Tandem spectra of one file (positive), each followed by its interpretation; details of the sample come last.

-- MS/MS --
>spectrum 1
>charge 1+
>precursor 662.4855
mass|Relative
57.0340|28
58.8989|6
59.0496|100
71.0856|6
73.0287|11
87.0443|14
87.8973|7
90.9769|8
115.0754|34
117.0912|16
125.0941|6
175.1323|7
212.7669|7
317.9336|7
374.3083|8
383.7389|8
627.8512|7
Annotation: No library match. Formula: undetermined. By mass alone: 87.0443 C4H7O2+, 73.0287 C3H5O2+, 71.0856 C5H11+, 59.0496 C3H7O+, 57.0340 C3H5O+. RT = 6.8 min

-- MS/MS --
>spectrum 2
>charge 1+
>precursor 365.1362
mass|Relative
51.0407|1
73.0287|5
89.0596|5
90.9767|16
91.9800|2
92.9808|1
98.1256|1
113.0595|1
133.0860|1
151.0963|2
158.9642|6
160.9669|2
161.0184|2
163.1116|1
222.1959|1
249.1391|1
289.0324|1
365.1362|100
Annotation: Tentative composition C20H22NaO5+. Another ion of the same compound would help confirm this. RT = 6.8 min

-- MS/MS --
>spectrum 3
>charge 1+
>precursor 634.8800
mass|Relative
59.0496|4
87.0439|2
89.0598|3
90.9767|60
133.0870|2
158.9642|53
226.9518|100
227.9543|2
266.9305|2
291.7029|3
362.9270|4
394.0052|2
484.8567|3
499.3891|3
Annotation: Reads as inorganic or metal-containing ion. RT = 6.8 min

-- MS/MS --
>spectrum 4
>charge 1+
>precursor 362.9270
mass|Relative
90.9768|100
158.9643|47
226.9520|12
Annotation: Probably not a sample metabolite as such: salt cluster ion, C5H5O10Na6+. RT = 6.9 min

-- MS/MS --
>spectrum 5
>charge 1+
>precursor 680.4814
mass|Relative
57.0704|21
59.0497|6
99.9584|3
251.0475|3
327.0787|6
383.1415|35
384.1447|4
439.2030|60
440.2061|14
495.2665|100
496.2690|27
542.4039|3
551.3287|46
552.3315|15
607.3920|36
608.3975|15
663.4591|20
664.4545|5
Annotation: [M+NH4]+ of C42H63O4P, probably Tris(2,4-di-tert-butylphenyl)phosphate, CC(C)(C)c1ccc(OP(=O)(Oc2ccc(C(C)(C)C)cc2C(C)(C)C)Oc2ccc(C(C)(C)C)cc2C(C)(C)C)c(C(C)(C)C)c1. Class: Organic phosphoric acids and derivatives. RT = 6.9 min.
Fragment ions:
- 607.3920 C38H56O4P+ (loss of C4H11N)
- 551.3287 C34H48O4P+
- 495.2665 C30H40O4P+
- 439.2030 C26H32O4P+
- 383.1415 C22H24O4P+
- 59.0497 C3H7O+
- 57.0704 C4H9+ from *C(C)(C)C
Ranked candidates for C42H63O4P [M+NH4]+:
- 0.86 Tris(2,4-di-tert-butylphenyl)phosphate, CC(C)(C)c1ccc(OP(=O)(Oc2ccc(C(C)(C)C)cc2C(C)(C)C)Oc2ccc(C(C)(C)C)cc2C(C)(C)C)c(C(C)(C)C)c1
- 0.14 something else

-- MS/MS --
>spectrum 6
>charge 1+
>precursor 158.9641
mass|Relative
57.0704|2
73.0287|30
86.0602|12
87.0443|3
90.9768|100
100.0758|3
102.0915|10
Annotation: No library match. Formula: undetermined. RT = 6.9 min

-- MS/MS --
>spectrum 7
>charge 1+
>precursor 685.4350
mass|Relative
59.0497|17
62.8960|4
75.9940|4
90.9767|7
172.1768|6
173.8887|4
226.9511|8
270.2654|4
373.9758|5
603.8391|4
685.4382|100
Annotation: The ion is C42H63NaO4P+. Another ion of the same compound would help confirm this. RT = 6.9 min

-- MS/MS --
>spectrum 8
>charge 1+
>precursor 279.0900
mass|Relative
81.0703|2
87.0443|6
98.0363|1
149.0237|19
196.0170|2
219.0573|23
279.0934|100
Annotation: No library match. Ranked ion formulas (unconfirmed): C14H16ClN2O2+ (100% of fragment height). If right, neutral C14H15ClN2O2, [M+H]+. Assuming C14H16ClN2O2+: fragment formulas: 219.0573 C13H12ClO+, 196.0170 C9H7ClNO2+, 87.0443 C4H7O2+, 81.0703 C6H9+. RT = 6.9 min

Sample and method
Organism or sample type: Homo sapiens
MS platform: Q Exactive
Method: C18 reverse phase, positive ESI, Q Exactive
Extract: ethanol-water (9:1)
Material: arm skin swab
